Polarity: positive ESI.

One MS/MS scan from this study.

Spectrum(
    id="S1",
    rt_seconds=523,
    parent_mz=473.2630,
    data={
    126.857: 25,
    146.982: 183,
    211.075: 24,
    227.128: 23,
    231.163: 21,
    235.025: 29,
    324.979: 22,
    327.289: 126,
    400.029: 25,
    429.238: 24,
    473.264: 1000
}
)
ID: Formula candidates: C22H43NaO7P+ (62% of fragment height).
